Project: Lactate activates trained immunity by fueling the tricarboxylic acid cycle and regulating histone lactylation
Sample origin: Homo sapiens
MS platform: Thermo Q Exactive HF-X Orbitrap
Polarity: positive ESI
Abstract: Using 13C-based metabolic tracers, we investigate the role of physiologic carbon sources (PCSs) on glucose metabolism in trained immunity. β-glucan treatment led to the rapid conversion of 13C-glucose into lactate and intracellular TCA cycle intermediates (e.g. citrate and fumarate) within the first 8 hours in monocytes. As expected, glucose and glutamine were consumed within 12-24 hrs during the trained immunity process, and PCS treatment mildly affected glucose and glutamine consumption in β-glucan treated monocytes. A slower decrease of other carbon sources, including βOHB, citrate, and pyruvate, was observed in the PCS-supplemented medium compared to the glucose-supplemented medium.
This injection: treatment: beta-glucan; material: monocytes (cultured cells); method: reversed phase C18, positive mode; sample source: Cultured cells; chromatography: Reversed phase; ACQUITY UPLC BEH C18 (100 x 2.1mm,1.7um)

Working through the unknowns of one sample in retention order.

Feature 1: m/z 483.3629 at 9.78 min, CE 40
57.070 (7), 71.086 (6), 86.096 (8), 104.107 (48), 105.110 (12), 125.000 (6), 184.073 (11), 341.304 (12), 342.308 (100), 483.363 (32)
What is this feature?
Composition C24H53NO6P+; not identified further. The selected precursor is its M+1 isotope peak. The spectrum may be mixed.

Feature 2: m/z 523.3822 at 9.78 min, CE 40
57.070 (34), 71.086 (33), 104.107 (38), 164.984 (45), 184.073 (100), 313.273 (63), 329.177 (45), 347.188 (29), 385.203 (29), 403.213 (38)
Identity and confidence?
Small ions: 104.107 C5H14NO+, 71.086 C5H11+, 57.070 C4H9+. Possible markers: 104.107 (choline). The spectrum may be mixed.

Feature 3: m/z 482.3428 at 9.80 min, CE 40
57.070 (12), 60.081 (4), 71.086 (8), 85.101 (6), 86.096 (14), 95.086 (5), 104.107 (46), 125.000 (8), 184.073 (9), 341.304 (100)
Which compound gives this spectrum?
Small ions: 104.107 C5H14NO+, 95.086 C7H11+, 86.096 C5H12N+, 85.101 C6H13+, 71.086 C5H11+, 57.070 C4H9+. Possible markers: 104.107 (choline). The spectrum may be mixed.

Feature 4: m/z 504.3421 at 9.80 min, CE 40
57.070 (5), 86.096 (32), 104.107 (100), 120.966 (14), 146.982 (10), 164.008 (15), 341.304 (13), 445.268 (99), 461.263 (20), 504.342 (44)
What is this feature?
Tentatively the lipid LPC O-16:0 (C24H52NO6P, [M+Na]+). Estimated probability 0.62.
Fragment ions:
57.070 C4H9+
86.096 C5H12N+
104.107 C5H14NO+
146.982 C2H5NaO4P+
164.008 C2H8NNaO4P+
341.304 C21H41O3+
445.268 C21H43NaO6P+ loss of C3H9N
504.342 C24H52NNaO6P+ (precursor)

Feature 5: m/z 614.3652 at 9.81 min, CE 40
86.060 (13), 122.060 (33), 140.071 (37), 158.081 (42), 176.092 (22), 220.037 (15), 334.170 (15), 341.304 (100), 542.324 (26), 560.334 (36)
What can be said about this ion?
Losses from the precursor: 3 H2O to 560.334. Tentative formulas, best first: C28H57NO11P+, score 0.52; C33H53NNaO8+, score 0.29; C30H52N3O10+, score 0.09. Assuming C28H57NO11P+: fragments: 560.334 C28H51NO8P+, 542.324 C28H49NO7P+, 341.304 C21H41O3+, 220.037 C7H11NO5P+, 176.092 C7H14NO4+, 158.081 C7H12NO3+, 140.071 C7H10NO2+, 122.060 C7H8NO+, 86.060 C4H8NO+.

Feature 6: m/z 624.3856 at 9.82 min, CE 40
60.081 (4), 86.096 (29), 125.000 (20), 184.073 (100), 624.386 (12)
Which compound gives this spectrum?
Tentatively the lipid PC 22:1;O2 (C30H58NO10P, [M+H]+). Estimated probability 0.94.
Fragment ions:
60.081 C3H10N+
86.096 C5H12N+
125.000 C2H6O4P+
624.386 C30H59NO10P+ (precursor)

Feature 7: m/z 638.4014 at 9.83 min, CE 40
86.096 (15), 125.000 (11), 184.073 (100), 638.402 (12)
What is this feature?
Tentatively the lipid PC 23:1;O2 (C31H60NO10P, [M+H]+). Estimated probability 0.64.
Fragment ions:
86.096 C5H12N+
125.000 C2H6O4P+
638.402 C31H61NO10P+ (precursor)

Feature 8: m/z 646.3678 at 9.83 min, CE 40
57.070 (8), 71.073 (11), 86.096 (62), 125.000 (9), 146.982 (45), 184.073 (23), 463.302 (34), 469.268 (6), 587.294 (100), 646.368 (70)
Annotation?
Tentatively the lipid PC 22:1;O2 (C30H58NO10P, [M+Na]+). This ion alone may not settle the call. Estimated probability 0.88.
Fragment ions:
57.070 C4H9+
86.096 C5H12N+
146.982 C2H5NaO4P+
463.302 C25H44NaO6+
469.268 C23H43NaO6P+
587.294 C27H49NaO10P+ loss of C3H9N
646.368 C30H58NNaO10P+ (precursor)

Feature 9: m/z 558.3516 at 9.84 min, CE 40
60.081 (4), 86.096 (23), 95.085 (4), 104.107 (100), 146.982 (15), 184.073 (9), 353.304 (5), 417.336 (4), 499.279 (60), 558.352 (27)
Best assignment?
Tentatively the lipid LPC 19:1 (C27H54NO7P, [M+Na]+). Estimated probability 0.93.
Fragment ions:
60.081 C3H10N+
86.096 C5H12N+
95.085 C7H11+
104.107 C5H14NO+
146.982 C2H5NaO4P+
353.304 C22H41O3+
499.279 C24H45NaO7P+ loss of C3H9N
558.352 C27H54NNaO7P+ (precursor)

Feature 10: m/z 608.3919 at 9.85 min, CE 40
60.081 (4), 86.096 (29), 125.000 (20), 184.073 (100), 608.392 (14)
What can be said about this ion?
Tentatively the lipid PC 22:1;O (C30H58NO9P, [M+H]+). Estimated probability 0.80.
Fragment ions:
60.081 C3H10N+
86.096 C5H12N+
125.000 C2H6O4P+
608.392 C30H59NO9P+ (precursor)

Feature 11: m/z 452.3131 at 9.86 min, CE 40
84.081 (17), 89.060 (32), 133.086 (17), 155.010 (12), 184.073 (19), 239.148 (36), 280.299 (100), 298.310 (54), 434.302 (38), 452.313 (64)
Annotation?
Likely the lipid LPE O-17:1 (C22H46NO6P, [M+H]+). Estimated probability 0.89.
Fragment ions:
84.081 C5H10N+
155.010 C3H8O5P+
280.299 C19H38N+
298.310 C19H40NO+
434.302 C22H45NO5P+ loss of H2O
452.313 C22H47NO6P+ (precursor)

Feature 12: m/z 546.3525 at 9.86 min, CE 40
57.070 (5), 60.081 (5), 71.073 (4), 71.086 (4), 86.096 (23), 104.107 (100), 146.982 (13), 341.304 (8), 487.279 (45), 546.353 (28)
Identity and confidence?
Ion C26H54NNaO7P+, likely [M+Na]+ of C26H54NO7P; structure open. Class: Glycerophospholipids. Estimated probability 0.98.
Fragment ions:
57.070 C4H9+
60.081 C3H10N+
86.096 C5H12N+
104.107 C5H14NO+
146.982 C2H5NaO4P+
341.304 C21H41O3+
487.279 C23H45NaO7P+ loss of C3H9N
546.353 C26H54NNaO7P+ (precursor)

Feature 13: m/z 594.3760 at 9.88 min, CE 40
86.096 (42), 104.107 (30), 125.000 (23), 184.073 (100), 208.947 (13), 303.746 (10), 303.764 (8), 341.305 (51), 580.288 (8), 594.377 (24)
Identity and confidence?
Likely the lipid PC 21:1;O (C29H56NO9P, [M+H]+). Estimated probability 0.74.
Fragment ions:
86.096 C5H12N+
104.107 C5H14NO+
125.000 C2H6O4P+
208.947 C4H2O8P+
341.305 C21H41O3+
594.377 C29H57NO9P+ (precursor)

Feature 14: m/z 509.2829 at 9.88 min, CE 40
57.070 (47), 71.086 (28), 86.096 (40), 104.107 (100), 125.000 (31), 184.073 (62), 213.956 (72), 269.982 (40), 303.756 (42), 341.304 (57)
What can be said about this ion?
Small ions: 104.107 C5H14NO+, 86.096 C5H12N+, 71.086 C5H11+, 57.070 C4H9+. Possible markers: 104.107 (choline). The spectrum may be mixed.

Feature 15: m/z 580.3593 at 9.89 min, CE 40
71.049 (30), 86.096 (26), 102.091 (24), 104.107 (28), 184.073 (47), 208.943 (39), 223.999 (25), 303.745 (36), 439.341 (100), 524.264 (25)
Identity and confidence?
Losses from the precursor: C2H8NO4P to 439.341. Small ions: 104.107 C5H14NO+, 102.091 C5H12NO+, 86.096 C5H12N+, 71.049 C4H7O+. Possible markers: 104.107 (choline).

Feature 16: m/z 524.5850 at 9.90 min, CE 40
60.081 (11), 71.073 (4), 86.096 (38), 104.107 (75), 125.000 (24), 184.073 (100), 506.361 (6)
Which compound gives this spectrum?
Small ions: 104.107 C5H14NO+, 86.096 C5H12N+, 60.081 C3H10N+. Possible markers: 104.107 (choline). The spectrum may be mixed.

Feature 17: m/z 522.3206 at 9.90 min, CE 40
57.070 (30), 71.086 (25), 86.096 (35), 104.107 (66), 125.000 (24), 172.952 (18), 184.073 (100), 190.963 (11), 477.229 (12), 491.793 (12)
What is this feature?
Small ions: 104.107 C5H14NO+, 86.096 C5H12N+, 71.086 C5H11+, 57.070 C4H9+. Possible markers: 104.107 (choline). The spectrum may be mixed.

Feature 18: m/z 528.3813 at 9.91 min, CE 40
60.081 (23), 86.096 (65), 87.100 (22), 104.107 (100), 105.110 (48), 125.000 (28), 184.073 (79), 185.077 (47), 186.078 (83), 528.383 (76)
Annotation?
Small ions: 104.107 C5H14NO+, 86.096 C5H12N+, 60.081 C3H10N+. Possible markers: 104.107 (choline). The spectrum may be mixed.

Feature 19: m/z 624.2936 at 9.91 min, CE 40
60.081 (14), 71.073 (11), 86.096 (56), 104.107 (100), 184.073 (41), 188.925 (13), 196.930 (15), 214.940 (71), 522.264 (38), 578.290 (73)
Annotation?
Losses from the precursor: CH2O2 to 578.290. Small ions: 104.107 C5H14NO+, 86.096 C5H12N+, 60.081 C3H10N+. Possible markers: 104.107 (choline).

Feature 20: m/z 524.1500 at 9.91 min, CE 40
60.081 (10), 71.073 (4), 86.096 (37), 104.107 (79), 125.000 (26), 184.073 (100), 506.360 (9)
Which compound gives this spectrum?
Small ions: 104.107 C5H14NO+, 86.096 C5H12N+, 60.081 C3H10N+. Possible markers: 104.107 (choline). Tentative formulas, best first: C18H32NNaO13P+, score 0.35; C20H31NO13P+, score 0.08. The spectrum may be mixed.

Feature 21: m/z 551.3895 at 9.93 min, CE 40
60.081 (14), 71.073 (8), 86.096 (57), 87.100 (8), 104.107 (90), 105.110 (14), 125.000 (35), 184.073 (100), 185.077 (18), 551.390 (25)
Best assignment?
[M+H]+ of LPC 20:1, C28H56NO7P. The selected precursor is its M+1 isotope peak. Estimated probability 0.92. The spectrum may be mixed.

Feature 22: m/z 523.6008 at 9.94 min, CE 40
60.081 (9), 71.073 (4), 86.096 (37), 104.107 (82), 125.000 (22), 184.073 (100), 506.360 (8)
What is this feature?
Small ions: 104.107 C5H14NO+, 86.096 C5H12N+, 60.081 C3H10N+. Possible markers: 104.107 (choline). The spectrum may be mixed.

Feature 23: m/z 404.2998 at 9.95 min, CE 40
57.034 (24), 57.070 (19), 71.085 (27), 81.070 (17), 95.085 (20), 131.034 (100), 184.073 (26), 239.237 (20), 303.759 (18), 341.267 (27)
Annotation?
Best ion formula, uncertain: C21H42NO6+. Estimated probability 0.79.
Fragment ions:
57.034 C3H5O+
57.070 C4H9+
71.085 C5H11+
81.070 C6H9+
95.085 C7H11+
131.034 C5H7O4+
239.237 C16H31O+

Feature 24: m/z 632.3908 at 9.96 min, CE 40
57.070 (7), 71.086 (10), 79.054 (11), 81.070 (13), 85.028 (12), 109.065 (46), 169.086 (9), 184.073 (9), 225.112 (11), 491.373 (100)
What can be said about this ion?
Best ion formula, uncertain: C32H59NO9P+. Estimated probability 0.69.
Fragment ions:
57.070 C4H9+
71.086 C5H11+
79.054 C6H7+
81.070 C6H9+
85.028 C4H5O2+
109.065 C7H9O+
169.086 C9H13O3+
225.112 C12H17O4+
491.373 C30H51O5+

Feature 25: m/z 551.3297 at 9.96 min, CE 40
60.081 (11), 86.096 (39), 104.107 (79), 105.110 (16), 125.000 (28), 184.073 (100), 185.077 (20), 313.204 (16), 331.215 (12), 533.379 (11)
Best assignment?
Reads as multiply charged ion. This ion alone may not settle the call. Estimated probability 0.90. The spectrum may be mixed.

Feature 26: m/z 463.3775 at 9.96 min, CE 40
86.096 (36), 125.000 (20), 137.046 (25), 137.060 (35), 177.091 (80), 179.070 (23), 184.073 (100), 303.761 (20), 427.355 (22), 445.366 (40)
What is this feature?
Small ions: 137.046 C5H5N4O+, 86.096 C5H12N+.

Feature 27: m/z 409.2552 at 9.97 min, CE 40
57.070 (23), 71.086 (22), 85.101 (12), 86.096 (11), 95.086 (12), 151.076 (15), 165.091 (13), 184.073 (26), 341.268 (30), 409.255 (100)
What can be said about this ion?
Small ions: 95.086 C7H11+, 86.096 C5H12N+, 85.101 C6H13+, 71.086 C5H11+, 57.070 C4H9+.

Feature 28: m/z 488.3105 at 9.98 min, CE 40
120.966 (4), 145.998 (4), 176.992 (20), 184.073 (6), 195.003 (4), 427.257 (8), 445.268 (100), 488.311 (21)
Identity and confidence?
Likely the lipid LPE O-18:1 (C23H48NO6P, [M+Na]+). Estimated probability 0.72.
Fragment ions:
145.998 C2H6NNaO3P+
176.992 C3H7NaO5P+
195.003 C3H9NaO6P+
427.257 C21H41NaO5P+ loss of C2H7NO
445.268 C21H43NaO6P+ loss of C2H5N
488.311 C23H48NNaO6P+ (precursor)

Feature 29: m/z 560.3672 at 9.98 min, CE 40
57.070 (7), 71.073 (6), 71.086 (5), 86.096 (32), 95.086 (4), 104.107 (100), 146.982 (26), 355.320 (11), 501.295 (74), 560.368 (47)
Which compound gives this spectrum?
Tentatively the lipid LPC 19:0 (C27H56NO7P, [M+Na]+). Estimated probability 0.50.
Fragment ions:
57.070 C4H9+
71.086 C5H11+
86.096 C5H12N+
95.086 C7H11+
104.107 C5H14NO+
146.982 C2H5NaO4P+
355.320 C22H43O3+
501.295 C24H47NaO7P+ loss of C3H9N
560.368 C27H56NNaO7P+ (precursor)

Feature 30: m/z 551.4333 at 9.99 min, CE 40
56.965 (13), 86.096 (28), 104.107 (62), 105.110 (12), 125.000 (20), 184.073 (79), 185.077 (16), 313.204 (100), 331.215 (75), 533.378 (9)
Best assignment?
Small ions: 104.107 C5H14NO+, 86.096 C5H12N+. Possible markers: 104.107 (choline). The spectrum may be mixed.
